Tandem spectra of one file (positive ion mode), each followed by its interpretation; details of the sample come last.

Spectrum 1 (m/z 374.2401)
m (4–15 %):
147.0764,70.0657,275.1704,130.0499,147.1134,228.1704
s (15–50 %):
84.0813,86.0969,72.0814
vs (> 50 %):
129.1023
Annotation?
Tentatively asparagylleucyllysine, CC(C)CC(NC(=O)C(N)CC(N)=O)C(=O)NC(CCCCN)C(=O)O or a related isomer (C16H31N5O5, [M+H]+). Likely class: Polypeptides. Eluted at 0.9 min.
Structure candidates for C16H31N5O5 [M+H]+, most likely first: 19% asparagylleucyllysine, CC(C)CC(NC(=O)C(N)CC(N)=O)C(=O)NC(CCCCN)C(=O)O | 7% asparagylisoleucyllysine, CCC(C)C(NC(=O)C(N)CC(N)=O)C(=O)NC(CCCCN)C(=O)O | 74% something else
Peak assignments: 70.0657 = C4H8N+ | 72.0814 = C4H10N+ | 84.0813 = C5H10N+ | 86.0969 = C5H12N+ | 129.1023 = C6H13N2O+ | 130.0499 = C5H8NO3+ | 147.0764 = C5H11N2O3+ | 147.1134 = C6H15N2O2+ | 228.1704 = C11H22N3O2+

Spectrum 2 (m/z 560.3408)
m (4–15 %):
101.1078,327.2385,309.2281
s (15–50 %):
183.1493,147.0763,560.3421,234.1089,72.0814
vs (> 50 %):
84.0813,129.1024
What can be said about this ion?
Fragments with one fitting formula: 147.0763 C5H11N2O3+, 129.1024 C6H13N2O+, 101.1078 C5H13N2+, 84.0813 C5H10N+, 72.0814 C4H10N+. No formula scored well. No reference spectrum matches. Eluted at 0.9 min.

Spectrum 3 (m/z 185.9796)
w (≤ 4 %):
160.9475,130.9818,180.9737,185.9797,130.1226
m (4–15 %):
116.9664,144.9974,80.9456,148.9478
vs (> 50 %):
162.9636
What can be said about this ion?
Likely inorganic or metal-containing ion. Eluted at 1.1 min.

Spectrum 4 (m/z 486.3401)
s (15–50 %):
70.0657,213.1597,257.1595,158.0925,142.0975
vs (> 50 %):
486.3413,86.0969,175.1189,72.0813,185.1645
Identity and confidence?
Ion C22H44N7O5+, likely [M+H]+ of C22H43N7O5; structure open. Likely class: Polypeptides. Eluted at 1.2 min.
Peak assignments: 70.0657 = C4H8N+ | 72.0813 = C4H10N+ | 86.0969 = C5H12N+ | 142.0975 = C6H12N3O+ | 158.0925 = C6H12N3O2+ | 175.1189 = C6H15N4O2+ | 185.1645 = C10H21N2O+ | 213.1597 = C11H21N2O2+ | 257.1595 = C9H19N7O2+• | 486.3413 = C22H44N7O5+ (precursor)

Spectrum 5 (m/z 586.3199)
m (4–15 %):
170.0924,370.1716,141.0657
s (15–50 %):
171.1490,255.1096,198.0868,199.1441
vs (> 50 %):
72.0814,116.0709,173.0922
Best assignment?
Tentative composition C25H44N7O9+. This spectrum alone may not be enough to confirm it. Eluted at 1.5 min.
Peak assignments: 72.0814 = C4H10N+ | 116.0709 = C5H10NO2+ | 141.0657 = C6H9N2O2+ | 170.0924 = C7H12N3O2+ | 171.1490 = C9H19N2O+ | 173.0922 = C7H13N2O3+ | 198.0868 = C8H12N3O3+ | 199.1441 = C10H19N2O2+ | 255.1096 = C10H15N4O4+

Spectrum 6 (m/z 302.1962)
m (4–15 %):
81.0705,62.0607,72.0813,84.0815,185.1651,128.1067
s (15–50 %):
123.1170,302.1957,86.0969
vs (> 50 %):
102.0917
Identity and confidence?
Tentatively CC1(C)CC(OC(=O)CCC(=O)O)CC(C)(C)N1CCO (C15H27NO5, [M+H]+). Eluted at 1.5 min.
Structure candidates for C15H27NO5 [M+H]+, most likely first: 63% CC1(C)CC(OC(=O)CCC(=O)O)CC(C)(C)N1CCO | 5% CC1(C)CC(O)CC(C)(C)N1CCOC(=O)CCC(=O)O | 4% CCON1C(C)(C)CC(OC(=O)CCC(=O)O)CC1(C)C | 3% CC(O)N1C(C)(C)CC(OC(=O)CCC(=O)O)CC1(C)C | 25% something else
Peak assignments: 62.0607 = C2H8NO+ | 72.0813 = C4H10N+ | 81.0705 = C6H9+ | 84.0815 = C5H10N+ | 86.0969 = C5H12N+ | 102.0917 = C5H12NO+ | 123.1170 = C9H15+ | 128.1067 = C7H14NO+ | 302.1957 = C15H28NO5+ (precursor)

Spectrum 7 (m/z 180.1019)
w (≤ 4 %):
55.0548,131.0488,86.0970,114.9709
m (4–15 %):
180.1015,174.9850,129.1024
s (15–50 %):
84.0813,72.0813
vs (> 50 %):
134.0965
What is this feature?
Likely N-Methylphenylalanine, CNC(Cc1ccccc1)C(=O)O (C10H13NO2, [M+H]+). Likely class: Carboxylic acids and derivatives. Eluted at 1.5 min.
Structure candidates for C10H13NO2 [M+H]+, most likely first: 78% N-Methylphenylalanine, CNC(Cc1ccccc1)C(=O)O | 22% something else
Peak assignments: 72.0813 = C4H10N+ | 84.0813 = C5H10N+ (loss of C5H4O2) | 134.0965 = C9H12N+ (loss of CH2O2) | 180.1015 = C10H14NO2+ (precursor)

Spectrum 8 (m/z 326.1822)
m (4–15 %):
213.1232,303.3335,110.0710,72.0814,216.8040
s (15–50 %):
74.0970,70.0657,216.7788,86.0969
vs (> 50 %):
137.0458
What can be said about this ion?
Tentative composition C14H24N5O4+. This spectrum alone may not be enough to confirm it. Eluted at 1.5 min.
Peak assignments: 70.0657 = C4H8N+ | 72.0814 = C4H10N+ | 74.0970 = C4H12N+ | 86.0969 = C5H12N+ | 110.0710 = C5H8N3+ | 137.0458 = C5H5N4O+ | 213.1232 = C10H17N2O3+

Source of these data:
Species: Tolypothrix tenuis SAG 94.79
MS platform: Q Exactive HF
Extract: solid phase extraction
Material: culture supernatant
Setting: shaking flask culture
Study: Non-targeted metabolomics with extracts of 20 cyanobacterial strains - contribution to microbeMASST
